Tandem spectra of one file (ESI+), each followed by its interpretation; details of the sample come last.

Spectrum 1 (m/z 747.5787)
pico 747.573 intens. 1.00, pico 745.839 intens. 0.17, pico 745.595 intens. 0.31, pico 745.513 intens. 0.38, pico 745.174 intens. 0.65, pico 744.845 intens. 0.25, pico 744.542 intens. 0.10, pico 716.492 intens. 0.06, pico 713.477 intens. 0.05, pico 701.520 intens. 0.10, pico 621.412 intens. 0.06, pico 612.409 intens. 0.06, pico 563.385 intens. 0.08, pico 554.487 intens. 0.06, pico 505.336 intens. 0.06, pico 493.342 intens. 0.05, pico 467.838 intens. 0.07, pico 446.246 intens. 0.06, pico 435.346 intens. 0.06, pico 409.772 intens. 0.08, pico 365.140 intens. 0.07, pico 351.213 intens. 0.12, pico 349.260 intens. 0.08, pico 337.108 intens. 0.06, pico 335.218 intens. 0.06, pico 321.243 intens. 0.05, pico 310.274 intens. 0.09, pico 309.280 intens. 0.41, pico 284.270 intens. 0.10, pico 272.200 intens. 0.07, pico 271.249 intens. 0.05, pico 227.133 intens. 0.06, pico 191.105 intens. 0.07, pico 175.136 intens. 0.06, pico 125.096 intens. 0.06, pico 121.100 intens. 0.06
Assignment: Low-mass fragments fit 125.096 C8H13O+, 121.100 C9H13+. It comes off at 11.8 min.

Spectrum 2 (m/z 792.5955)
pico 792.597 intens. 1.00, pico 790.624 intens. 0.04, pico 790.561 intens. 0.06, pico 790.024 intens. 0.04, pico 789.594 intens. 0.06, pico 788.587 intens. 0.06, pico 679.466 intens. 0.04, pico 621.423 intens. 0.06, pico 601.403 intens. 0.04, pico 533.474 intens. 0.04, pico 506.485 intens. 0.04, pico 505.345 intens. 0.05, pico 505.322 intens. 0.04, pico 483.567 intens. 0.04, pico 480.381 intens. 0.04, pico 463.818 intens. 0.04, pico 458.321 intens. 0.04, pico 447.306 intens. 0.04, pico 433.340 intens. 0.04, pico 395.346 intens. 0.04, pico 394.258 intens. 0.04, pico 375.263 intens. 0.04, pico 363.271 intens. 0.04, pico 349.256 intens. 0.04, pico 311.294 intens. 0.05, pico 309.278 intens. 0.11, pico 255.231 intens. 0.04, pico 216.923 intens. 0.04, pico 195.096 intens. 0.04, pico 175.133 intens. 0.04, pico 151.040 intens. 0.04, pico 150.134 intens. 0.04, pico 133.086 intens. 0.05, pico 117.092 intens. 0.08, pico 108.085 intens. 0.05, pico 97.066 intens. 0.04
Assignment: Best ion formula, uncertain: C44H83NNaO9+. Another ion of the same compound would help confirm this. It comes off at 11.9 min.

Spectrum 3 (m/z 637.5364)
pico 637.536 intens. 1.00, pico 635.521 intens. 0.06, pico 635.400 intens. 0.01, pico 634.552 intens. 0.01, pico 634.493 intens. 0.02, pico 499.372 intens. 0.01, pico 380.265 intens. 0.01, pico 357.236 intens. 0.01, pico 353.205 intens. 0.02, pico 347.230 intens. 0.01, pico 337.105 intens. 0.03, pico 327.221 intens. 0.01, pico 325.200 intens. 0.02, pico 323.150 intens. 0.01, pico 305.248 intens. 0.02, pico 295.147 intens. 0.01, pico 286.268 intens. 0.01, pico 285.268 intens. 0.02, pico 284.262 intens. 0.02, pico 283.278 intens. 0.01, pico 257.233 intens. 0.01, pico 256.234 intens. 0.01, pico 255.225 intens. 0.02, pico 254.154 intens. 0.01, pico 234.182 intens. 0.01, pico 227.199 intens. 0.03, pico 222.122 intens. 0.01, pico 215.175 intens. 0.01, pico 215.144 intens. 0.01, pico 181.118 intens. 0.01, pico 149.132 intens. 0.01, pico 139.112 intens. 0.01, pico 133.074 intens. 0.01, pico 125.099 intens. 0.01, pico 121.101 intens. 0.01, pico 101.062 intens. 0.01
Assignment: Best ion formula, uncertain: C37H74NaO6+. Another ion of the same compound would help confirm this. It comes off at 11.9 min.

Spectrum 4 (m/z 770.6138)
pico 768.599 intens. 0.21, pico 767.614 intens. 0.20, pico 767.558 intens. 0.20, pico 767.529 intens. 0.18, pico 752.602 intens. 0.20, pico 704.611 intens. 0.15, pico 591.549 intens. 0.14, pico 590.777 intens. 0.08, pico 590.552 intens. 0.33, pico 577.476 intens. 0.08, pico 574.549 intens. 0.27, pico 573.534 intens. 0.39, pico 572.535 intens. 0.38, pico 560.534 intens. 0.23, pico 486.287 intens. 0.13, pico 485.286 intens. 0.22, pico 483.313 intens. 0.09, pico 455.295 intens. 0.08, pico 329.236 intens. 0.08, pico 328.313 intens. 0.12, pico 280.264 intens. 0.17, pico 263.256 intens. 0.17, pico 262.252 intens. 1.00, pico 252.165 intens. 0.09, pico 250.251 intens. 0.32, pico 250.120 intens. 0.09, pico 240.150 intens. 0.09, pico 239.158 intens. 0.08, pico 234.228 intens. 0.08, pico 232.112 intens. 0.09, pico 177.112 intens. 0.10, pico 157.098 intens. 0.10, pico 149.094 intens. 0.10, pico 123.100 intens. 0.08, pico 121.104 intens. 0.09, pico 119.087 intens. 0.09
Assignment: C44H84NO9+; most likely C44H83NO9 as [M+H]+. No structure assigned. Likely class: Sphingolipids. Estimated probability 0.81. It comes off at 11.9 min.
Assigned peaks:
- m/z 232.112 C17H14N+
- m/z 262.252 C18H32N+
- m/z 280.264 C18H34NO+
- m/z 328.313 C24H40+•
- m/z 590.552 C38H72NO3+
- m/z 591.549 C42H71O+
- m/z 752.602 C44H82NO8+

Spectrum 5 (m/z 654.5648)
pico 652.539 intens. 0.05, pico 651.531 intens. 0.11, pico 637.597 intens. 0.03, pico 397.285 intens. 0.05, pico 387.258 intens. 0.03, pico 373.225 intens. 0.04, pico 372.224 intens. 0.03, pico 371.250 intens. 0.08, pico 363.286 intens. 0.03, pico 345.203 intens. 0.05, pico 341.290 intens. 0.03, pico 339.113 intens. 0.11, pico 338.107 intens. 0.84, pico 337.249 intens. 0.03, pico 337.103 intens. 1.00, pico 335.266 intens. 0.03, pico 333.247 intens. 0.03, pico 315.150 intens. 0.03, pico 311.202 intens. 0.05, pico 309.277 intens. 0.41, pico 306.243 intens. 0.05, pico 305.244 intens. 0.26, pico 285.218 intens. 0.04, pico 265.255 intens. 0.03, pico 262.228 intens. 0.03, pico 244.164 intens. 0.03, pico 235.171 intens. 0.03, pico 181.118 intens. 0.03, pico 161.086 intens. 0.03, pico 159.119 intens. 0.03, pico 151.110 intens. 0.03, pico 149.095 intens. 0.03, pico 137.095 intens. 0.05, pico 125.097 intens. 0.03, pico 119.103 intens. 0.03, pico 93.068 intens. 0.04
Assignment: Best ion formula, uncertain: C37H77NNaO6+. Another ion of the same compound would help confirm this. It comes off at 11.9 min.

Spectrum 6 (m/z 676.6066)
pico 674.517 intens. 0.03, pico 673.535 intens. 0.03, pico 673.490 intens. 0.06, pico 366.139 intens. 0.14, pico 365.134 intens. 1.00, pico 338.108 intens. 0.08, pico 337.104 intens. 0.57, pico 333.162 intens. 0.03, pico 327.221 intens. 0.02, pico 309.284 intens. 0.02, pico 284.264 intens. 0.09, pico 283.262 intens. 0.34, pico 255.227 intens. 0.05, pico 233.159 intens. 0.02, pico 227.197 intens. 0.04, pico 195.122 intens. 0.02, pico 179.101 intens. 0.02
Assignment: Best ion formula, uncertain: C39H82NO7+. It comes off at 11.9 min.

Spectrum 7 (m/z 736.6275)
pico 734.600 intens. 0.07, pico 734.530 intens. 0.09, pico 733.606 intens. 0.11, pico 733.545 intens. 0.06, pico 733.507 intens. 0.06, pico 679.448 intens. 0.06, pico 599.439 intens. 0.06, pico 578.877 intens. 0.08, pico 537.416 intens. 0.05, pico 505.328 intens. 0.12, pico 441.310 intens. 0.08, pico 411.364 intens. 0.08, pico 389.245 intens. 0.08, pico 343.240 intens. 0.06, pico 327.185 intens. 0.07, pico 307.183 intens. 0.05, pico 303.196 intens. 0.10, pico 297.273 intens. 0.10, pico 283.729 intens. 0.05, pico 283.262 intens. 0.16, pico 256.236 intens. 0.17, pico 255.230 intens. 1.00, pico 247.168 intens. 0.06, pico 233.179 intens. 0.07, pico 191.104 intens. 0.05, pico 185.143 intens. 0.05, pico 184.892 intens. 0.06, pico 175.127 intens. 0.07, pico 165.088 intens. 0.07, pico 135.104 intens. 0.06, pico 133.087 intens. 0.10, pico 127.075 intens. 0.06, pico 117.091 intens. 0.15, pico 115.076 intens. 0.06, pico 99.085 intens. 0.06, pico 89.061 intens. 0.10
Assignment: Low-mass fragments fit 117.091 C6H13O2+. It comes off at 11.9 min.

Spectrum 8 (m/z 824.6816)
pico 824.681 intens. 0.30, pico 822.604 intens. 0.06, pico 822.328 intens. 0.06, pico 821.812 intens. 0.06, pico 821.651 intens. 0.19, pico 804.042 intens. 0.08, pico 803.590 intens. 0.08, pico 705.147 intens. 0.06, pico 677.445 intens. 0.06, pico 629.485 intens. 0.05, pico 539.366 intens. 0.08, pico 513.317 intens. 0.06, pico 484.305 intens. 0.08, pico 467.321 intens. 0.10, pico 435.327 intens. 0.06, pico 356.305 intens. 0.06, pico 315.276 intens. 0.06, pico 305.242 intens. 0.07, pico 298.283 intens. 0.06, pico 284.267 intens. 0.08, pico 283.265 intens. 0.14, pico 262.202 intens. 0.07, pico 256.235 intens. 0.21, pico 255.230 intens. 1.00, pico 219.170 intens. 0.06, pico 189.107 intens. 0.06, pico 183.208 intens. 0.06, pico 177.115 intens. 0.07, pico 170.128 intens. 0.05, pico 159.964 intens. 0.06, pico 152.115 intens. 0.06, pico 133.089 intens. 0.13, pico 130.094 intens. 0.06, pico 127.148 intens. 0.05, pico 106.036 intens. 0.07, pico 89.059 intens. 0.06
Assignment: Low-mass fragments fit 170.128 C8H16N3O+, 127.148 C9H19+, 89.059 C4H9O2+. It comes off at 11.9 min.

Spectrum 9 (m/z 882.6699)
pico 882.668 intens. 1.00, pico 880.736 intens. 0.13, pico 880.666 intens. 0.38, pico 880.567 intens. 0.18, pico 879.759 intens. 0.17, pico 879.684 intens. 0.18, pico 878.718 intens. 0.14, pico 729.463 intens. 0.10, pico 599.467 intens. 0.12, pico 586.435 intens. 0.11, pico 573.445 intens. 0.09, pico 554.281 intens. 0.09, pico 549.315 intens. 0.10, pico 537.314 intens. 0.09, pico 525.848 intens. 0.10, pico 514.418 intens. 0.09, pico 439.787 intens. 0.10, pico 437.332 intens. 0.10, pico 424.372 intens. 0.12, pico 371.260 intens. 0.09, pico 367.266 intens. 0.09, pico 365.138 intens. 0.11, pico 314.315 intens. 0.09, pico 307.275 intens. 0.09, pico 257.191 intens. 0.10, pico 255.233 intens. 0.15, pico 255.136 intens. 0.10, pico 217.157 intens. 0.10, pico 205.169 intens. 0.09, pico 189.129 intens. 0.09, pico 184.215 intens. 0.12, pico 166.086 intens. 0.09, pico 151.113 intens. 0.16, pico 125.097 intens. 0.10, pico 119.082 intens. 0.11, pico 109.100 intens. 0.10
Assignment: Low-mass fragments fit 119.082 C4H11N2O2+. It comes off at 12.1 min.

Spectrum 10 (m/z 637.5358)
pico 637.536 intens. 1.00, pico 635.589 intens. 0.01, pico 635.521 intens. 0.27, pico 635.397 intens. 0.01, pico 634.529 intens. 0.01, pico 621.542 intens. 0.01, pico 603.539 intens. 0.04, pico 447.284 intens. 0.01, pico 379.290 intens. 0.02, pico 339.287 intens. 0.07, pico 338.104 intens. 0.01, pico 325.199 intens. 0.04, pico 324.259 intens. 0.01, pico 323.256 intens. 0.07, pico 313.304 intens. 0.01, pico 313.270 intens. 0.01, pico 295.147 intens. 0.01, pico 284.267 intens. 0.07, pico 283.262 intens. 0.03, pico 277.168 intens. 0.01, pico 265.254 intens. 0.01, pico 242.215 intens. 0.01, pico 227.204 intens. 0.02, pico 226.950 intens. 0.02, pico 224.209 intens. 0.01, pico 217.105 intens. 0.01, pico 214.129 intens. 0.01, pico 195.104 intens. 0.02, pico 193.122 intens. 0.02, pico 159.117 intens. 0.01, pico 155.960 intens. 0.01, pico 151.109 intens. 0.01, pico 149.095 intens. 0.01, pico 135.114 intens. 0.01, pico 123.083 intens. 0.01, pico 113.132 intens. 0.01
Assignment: Best ion formula, uncertain: C39H73O6+. This scan alone may not settle the call. It comes off at 12.1 min.

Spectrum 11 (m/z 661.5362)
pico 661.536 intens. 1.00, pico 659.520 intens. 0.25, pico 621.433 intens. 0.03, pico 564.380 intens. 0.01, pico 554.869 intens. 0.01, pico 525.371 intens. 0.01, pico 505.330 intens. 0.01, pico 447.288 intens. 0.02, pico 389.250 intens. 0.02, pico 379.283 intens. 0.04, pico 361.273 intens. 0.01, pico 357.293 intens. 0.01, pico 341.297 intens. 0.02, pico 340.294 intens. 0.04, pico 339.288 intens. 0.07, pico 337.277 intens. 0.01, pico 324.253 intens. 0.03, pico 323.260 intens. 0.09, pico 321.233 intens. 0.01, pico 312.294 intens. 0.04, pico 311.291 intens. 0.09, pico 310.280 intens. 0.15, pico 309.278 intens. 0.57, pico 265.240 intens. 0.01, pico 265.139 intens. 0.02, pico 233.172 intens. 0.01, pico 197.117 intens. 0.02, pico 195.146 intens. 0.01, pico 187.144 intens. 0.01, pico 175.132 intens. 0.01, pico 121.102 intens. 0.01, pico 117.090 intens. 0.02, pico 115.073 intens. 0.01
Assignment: Best ion formula, uncertain: C39H74NaO6+. It comes off at 12.1 min.
Assigned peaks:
- m/z 309.278 C20H37O2+
- m/z 339.288 C21H39O3+
- m/z 661.536 precursor

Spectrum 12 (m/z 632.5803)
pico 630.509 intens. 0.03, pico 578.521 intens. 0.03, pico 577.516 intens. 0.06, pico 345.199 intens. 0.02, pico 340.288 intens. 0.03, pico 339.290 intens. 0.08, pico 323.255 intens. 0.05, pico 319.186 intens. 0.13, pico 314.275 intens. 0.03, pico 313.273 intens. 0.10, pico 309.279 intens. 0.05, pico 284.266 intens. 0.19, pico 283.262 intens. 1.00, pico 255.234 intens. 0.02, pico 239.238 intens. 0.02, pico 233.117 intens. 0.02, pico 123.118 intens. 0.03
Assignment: Tentatively CCCCCCCCCCCCCCCC(=O)OCCOCCOCCOCCOCCCCCCCCCCCCC or a related isomer (C37H74O6, [M+NH4]+). Likely class: Fatty Acyls. Estimated probability 0.51. It comes off at 12.1 min.
Possible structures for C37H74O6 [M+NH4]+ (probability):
- CCCCCCCCCCCCCCCC(=O)OCCOCCOCCOCCOCCCCCCCCCCCCC (0.39)
- not listed (0.61)
Assigned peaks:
- m/z 283.262 C18H35O2+
- m/z 309.279 C20H37O2+
- m/z 313.273 C19H37O3+
- m/z 339.290 C21H39O3+

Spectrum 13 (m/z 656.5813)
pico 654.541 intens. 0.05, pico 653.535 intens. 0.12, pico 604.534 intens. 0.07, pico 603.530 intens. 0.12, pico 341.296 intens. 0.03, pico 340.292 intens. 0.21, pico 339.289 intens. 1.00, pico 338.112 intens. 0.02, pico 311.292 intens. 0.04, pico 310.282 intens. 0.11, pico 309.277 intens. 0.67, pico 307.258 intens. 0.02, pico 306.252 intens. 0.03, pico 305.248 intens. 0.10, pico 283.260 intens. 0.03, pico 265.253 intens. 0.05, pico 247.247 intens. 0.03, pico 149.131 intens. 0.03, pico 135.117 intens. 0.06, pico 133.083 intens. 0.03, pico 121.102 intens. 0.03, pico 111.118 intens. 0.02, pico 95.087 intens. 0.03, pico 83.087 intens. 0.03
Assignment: Best ion formula, uncertain: C39H78NO6+. It comes off at 12.2 min.
Assigned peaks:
- m/z 135.117 C10H15+
- m/z 265.253 C18H33O+
- m/z 305.248 C20H33O2+
- m/z 309.277 C20H37O2+
- m/z 339.289 C21H39O3+

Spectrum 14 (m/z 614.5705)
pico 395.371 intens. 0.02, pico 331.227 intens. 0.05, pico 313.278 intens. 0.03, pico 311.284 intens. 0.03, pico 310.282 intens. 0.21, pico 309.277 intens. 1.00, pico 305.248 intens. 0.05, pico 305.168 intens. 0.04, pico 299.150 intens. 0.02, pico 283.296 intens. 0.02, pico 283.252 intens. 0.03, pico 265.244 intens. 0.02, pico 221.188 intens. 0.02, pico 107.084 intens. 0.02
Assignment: Best ion formula, uncertain: C37H76NO5+. It comes off at 12.2 min.
Assigned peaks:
- m/z 305.248 C20H33O2+
- m/z 309.277 C20H37O2+

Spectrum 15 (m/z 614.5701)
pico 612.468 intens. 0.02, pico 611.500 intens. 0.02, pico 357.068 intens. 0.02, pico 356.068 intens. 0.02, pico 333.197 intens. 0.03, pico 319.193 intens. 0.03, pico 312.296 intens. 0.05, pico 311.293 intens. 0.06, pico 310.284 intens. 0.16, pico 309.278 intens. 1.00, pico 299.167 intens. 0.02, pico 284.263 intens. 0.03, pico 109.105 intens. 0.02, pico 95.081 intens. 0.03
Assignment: C37H76NO5+; most likely C37H72O5 as [M+NH4]+. No structure assigned. Estimated probability 0.79. It comes off at 12.2 min.
Assigned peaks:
- m/z 309.278 C20H37O2+
- m/z 311.293 C20H39O2+

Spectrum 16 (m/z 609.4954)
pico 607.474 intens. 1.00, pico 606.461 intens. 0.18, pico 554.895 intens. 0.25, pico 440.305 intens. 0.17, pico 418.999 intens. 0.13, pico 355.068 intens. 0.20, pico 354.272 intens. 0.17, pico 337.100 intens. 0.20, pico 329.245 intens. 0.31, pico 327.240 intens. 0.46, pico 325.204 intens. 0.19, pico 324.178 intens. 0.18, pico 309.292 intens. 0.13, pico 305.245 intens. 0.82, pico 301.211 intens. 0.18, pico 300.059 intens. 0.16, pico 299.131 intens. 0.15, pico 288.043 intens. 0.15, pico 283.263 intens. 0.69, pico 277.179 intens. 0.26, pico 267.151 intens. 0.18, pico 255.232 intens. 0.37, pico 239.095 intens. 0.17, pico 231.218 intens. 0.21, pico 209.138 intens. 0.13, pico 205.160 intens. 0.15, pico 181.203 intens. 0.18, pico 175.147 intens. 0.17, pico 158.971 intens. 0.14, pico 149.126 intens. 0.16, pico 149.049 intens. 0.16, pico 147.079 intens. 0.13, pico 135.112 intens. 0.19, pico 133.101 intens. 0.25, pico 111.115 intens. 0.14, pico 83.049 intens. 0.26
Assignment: Low-mass fragments fit 135.112 C5H15N2O2+, 133.101 C10H13+. It comes off at 12.4 min.

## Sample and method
Organism or sample type: Homo sapiens
Acquired on: maXis
Study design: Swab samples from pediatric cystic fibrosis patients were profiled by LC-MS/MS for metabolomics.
Clinical group: pediatric cystic fibrosis
Method: maXis LC-MS/MS
Study: Pediatric CF samples
